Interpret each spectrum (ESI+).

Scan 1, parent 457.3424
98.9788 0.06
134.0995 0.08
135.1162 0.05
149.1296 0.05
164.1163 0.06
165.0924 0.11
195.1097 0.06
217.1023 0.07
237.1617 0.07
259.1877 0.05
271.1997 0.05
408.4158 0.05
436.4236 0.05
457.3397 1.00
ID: Best ion formula, uncertain: C24H51NaO4P+. Another ion of the same compound would help confirm this. Observed at 500 s.

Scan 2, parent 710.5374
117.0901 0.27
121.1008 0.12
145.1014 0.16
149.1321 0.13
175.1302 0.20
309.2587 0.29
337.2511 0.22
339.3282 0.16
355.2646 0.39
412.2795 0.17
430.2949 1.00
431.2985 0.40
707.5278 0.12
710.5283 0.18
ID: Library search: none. Formula: undetermined. Low-mass fragments fit 149.1321 C11H17+, 121.1008 C9H13+, 117.0901 C6H13O2+. Observed at 494 s.

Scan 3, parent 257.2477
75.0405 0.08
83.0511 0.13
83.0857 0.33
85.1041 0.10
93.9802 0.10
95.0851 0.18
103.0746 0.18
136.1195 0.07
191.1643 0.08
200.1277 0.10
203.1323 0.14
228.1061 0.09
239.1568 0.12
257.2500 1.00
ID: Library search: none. Candidate ion formulas, none certain: C16H33O2+, score 0.11. Low-mass fragments fit 103.0746 C5H11O2+, 83.0857 C6H11+. Observed at 406 s.

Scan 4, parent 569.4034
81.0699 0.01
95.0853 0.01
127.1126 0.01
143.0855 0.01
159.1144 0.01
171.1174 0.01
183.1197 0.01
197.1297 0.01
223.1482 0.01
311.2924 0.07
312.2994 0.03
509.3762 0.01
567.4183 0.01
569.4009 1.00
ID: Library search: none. Formula: undetermined. Low-mass fragments fit 95.0853 C7H11+, 81.0699 C6H9+. Observed at 466 s.

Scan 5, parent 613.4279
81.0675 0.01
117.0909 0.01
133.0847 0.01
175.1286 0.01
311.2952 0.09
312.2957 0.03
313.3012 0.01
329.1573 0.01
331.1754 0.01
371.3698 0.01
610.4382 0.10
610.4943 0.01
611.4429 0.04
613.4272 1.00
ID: Best ion formula, uncertain: C32H62NaO9+. Observed at 464 s.

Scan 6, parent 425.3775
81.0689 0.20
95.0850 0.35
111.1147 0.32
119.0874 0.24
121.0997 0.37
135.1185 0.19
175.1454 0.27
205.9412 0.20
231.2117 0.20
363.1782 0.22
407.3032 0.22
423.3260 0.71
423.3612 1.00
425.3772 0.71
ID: Best ion formula, uncertain: C30H49O+. Much of the strong signal is not assigned to this ion. Observed at 492 s.

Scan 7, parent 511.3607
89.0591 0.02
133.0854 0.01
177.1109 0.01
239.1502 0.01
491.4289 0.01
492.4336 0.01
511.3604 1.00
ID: Likely formula C27H52O7 ([M+Na]+, ion C27H52NaO7+). Another ion of the same compound would help confirm this. Estimated probability 0.81. Observed at 464 s.

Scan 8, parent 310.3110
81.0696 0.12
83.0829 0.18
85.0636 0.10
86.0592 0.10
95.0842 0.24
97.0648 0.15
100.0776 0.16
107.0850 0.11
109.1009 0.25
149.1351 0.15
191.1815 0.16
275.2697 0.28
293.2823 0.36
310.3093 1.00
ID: Tentatively the lipid FA 20:1 amide (C20H39NO, [M+H]+). Observed at 422 s.

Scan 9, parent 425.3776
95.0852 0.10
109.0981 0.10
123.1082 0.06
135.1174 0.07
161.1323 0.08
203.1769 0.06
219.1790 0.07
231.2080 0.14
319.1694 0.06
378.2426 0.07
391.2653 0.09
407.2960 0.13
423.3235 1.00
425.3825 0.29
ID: Best ion formula, uncertain: C30H49O+. Much of the strong signal is not assigned to this ion. Observed at 489 s.

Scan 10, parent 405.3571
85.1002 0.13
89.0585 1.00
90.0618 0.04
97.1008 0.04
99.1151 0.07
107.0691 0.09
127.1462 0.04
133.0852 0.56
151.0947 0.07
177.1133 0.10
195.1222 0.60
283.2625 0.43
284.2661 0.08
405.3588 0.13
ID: Tentatively 2-[2-[2-(2-pentadecoxyethoxy)ethoxy]ethoxy]ethanol, CCCCCCCCCCCCCCCOCCOCCOCCOCCO or a related isomer (C23H48O5, [M+H]+). Class: Organooxygen compounds. Estimated probability 0.67. Observed at 402 s.
Structure candidates for C23H48O5 [M+H]+, most likely first: 0.67 2-[2-[2-(2-pentadecoxyethoxy)ethoxy]ethoxy]ethanol, CCCCCCCCCCCCCCCOCCOCCOCCOCCO; 0.33 not listed
Peaks: 85.1002 = C6H13+; 107.0691 = C4H11O3+; 151.0947 = C6H15O4+; 195.1222 = C8H19O5+; 405.3588 = C23H49O5+ (precursor)

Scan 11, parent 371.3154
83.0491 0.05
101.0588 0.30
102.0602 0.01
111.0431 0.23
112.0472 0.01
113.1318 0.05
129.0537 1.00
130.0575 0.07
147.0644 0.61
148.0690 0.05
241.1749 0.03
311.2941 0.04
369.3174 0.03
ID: Likely Di(2-ethylhexyl) adipate, CCCCC(CC)COC(=O)CCCCC(=O)OCC(CC)CCCC (C22H42O4, [M+H]+). Estimated probability 0.71. Observed at 452 s.
Structure candidates for C22H42O4 [M+H]+, most likely first: 0.71 Di(2-ethylhexyl) adipate, CCCCC(CC)COC(=O)CCCCC(=O)OCC(CC)CCCC; 0.05 bis(2,2,4-trimethylpentyl) hexanedioate, CC(C)CC(C)(C)COC(=O)CCCCC(=O)OCC(C)(C)CC(C)C; 0.04 Dioctyl adipate, CCCCCCCCOC(=O)CCCCC(=O)OCCCCCCCC; 0.20 not listed
Peaks: 83.0491 = C5H7O+; 101.0588 = C5H9O2+; 111.0431 = C6H7O2+; 113.1318 = C8H17+ (*CC(CC)CCCC); 129.0537 = C6H9O3+; 147.0644 = C6H11O4+

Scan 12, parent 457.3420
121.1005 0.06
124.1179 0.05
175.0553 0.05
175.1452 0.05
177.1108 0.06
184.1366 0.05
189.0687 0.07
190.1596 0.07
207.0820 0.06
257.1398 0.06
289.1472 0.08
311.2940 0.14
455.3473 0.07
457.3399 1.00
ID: Best ion formula, uncertain: C28H45N2O3+. Observed at 498 s.

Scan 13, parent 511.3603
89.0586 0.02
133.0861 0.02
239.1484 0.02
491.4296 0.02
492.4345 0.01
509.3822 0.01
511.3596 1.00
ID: Tentatively CCCCCCCCCCCCCCCCCC(=O)OCCOCCOCCOCCC(=O)O or a related isomer (C27H52O7, [M+Na]+). Another ion of the same compound would help confirm this. Estimated probability 0.51. Observed at 465 s.
Peaks: 239.1484 = C10H23O6+; 511.3596 = C27H52NaO7+ (precursor)

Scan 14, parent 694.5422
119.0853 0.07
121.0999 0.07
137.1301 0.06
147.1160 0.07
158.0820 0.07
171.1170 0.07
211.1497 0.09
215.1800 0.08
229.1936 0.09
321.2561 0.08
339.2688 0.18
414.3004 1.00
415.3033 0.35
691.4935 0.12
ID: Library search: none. Formula: undetermined. Low-mass fragments fit 147.1160 C11H15+, 121.0999 C9H13+, 119.0853 C9H11+. Observed at 495 s.

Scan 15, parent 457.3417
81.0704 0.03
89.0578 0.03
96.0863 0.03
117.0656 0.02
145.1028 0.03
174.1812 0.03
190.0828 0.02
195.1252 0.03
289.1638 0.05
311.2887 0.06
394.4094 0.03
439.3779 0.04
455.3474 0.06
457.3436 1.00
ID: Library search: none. Formula: undetermined. Low-mass fragments fit 117.0656 C4H9N2O2+. Observed at 496 s.

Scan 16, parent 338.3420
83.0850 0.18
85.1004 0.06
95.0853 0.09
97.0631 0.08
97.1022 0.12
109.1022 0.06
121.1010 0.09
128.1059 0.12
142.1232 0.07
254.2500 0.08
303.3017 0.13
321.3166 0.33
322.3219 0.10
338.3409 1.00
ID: Ion formula C22H44NO+; adduct and structure open. Observed at 459 s.

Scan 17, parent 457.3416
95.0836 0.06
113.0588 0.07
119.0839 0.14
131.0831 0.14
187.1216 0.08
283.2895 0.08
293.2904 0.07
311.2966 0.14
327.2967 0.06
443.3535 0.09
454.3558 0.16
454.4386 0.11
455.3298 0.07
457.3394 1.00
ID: Best ion formula, uncertain: C24H51NaO4P+. Another ion of the same compound would help confirm this. Observed at 492 s.

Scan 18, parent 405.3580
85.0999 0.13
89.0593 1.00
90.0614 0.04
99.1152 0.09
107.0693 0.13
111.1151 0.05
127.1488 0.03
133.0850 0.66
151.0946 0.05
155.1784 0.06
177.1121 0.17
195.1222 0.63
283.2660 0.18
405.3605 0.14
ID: Tentatively 2-[2-[2-(2-pentadecoxyethoxy)ethoxy]ethoxy]ethanol, CCCCCCCCCCCCCCCOCCOCCOCCOCCO or a related isomer (C23H48O5, [M+H]+). Class: Organooxygen compounds. Estimated probability 0.67. Observed at 403 s.
Structure candidates for C23H48O5 [M+H]+, most likely first: 0.67 2-[2-[2-(2-pentadecoxyethoxy)ethoxy]ethoxy]ethanol, CCCCCCCCCCCCCCCOCCOCCOCCOCCO; 0.33 not listed
Peaks: 85.0999 = C6H13+; 107.0693 = C4H11O3+; 155.1784 = C11H23+; 195.1222 = C8H19O5+

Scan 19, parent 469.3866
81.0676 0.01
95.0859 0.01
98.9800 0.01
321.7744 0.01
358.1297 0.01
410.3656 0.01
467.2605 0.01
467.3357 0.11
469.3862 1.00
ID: Best ion formula, uncertain: C26H54NaO5+. Another ion of the same compound would help confirm this. Observed at 467 s.

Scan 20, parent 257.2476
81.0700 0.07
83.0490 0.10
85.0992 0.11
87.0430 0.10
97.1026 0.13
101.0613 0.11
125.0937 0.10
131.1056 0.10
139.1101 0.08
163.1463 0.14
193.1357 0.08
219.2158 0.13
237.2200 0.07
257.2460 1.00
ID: Ion formula C16H33O2+; adduct and structure open. Observed at 405 s.

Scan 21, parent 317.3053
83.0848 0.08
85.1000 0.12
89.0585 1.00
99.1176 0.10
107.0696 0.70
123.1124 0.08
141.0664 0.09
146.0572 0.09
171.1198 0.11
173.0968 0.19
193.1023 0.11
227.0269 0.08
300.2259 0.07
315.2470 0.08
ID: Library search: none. Candidate ion formulas, none certain: C19H41O3+, score 0.47. Low-mass fragments fit 107.0696 C4H11O3+, 89.0585 C4H9O2+, 85.1000 C6H13+, 83.0848 C6H11+. Observed at 407 s.

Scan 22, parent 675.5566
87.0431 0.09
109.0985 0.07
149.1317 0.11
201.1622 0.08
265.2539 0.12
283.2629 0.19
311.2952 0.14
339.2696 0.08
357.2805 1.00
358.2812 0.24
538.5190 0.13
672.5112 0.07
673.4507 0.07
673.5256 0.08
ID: Best ion formula, uncertain: C42H75O6+. A better scan would help confirm this. Observed at 493 s.

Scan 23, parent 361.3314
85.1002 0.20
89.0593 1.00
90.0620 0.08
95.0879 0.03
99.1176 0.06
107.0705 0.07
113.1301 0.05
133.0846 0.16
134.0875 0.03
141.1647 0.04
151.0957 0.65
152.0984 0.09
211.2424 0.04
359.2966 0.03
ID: Tentatively 2-[2-(2-pentadecoxyethoxy)ethoxy]ethanol, CCCCCCCCCCCCCCCOCCOCCOCCO or a related isomer (C21H44O4, [M+H]+). Class: Organooxygen compounds. Estimated probability 0.65. Observed at 403 s.
Structure candidates for C21H44O4 [M+H]+, most likely first: 0.65 2-[2-(2-pentadecoxyethoxy)ethoxy]ethanol, CCCCCCCCCCCCCCCOCCOCCOCCO; 0.35 not listed
Peaks: 85.1002 = C6H13+; 107.0705 = C4H11O3+; 151.0957 = C6H15O4+

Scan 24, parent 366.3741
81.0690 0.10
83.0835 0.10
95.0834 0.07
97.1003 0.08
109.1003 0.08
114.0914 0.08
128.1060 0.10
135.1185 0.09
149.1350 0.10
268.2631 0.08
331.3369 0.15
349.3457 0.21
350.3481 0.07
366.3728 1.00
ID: Tentatively the lipid FA 24:1 amide (C24H47NO, [M+H]+). Observed at 501 s.

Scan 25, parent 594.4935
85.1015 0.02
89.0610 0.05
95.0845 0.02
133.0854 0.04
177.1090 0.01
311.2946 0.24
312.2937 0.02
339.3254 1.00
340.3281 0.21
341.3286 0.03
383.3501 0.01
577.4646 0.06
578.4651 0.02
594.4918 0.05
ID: Likely formula C32H64O8 ([M+NH4]+, ion C32H68NO8+). Much of the strong signal is not assigned to this ion. Observed at 477 s.

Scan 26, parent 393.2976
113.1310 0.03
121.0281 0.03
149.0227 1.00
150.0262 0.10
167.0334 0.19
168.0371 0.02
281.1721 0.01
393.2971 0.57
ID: Likely formula C22H42O4 ([M+Na]+, ion C22H42NaO4+). Observed at 456 s.

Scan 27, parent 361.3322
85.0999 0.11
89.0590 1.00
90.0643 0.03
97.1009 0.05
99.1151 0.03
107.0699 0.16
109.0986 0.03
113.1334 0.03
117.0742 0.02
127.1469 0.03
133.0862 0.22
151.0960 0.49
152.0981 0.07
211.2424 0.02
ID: Tentatively 2-[2-(2-pentadecoxyethoxy)ethoxy]ethanol, CCCCCCCCCCCCCCCOCCOCCOCCO or a related isomer (C21H44O4, [M+H]+). Class: Organooxygen compounds. A better scan would help confirm this. Estimated probability 0.62. Observed at 404 s.
Structure candidates for C21H44O4 [M+H]+, most likely first: 0.62 2-[2-(2-pentadecoxyethoxy)ethoxy]ethanol, CCCCCCCCCCCCCCCOCCOCCOCCO; 0.38 not listed
Peaks: 85.0999 = C6H13+; 97.1009 = C7H13+; 107.0699 = C4H11O3+; 151.0960 = C6H15O4+

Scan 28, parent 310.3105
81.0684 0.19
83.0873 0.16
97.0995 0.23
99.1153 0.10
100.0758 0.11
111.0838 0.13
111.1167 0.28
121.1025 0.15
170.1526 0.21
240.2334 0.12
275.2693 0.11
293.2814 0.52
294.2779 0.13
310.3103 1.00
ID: Tentatively the lipid FA 20:1 amide (C20H39NO, [M+H]+). Estimated probability 0.64. Observed at 419 s.
Peaks: 99.1153 = C7H15+; 100.0758 = C5H10NO+; 111.1167 = C8H15+; 170.1526 = C10H20NO+; 293.2814 = C20H37O+ (loss of NH3); 294.2779 = C19H36NO+ (loss of CH4); 310.3103 = C20H40NO+ (precursor)

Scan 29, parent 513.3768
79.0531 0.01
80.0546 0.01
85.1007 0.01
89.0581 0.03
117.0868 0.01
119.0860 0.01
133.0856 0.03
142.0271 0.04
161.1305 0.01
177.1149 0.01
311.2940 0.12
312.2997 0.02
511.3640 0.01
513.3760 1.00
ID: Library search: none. Formula: undetermined. Low-mass fragments fit 133.0856 C6H13O3+, 85.1007 C6H13+, 79.0531 C6H7+. Observed at 420 s.

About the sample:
Organism: Homo sapiens
Instrument: maXis
Preparation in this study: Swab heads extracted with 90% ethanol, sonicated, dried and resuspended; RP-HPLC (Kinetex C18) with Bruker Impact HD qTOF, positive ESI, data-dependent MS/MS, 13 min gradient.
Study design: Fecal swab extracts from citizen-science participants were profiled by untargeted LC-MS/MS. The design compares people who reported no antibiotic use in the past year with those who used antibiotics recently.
Method: RP C18 LC-MS/MS positive, maXis qTOF
Material: feces (swab extract)
Extract: 90% ethanol
Dataset: AMG 500 antibiotics 09222016
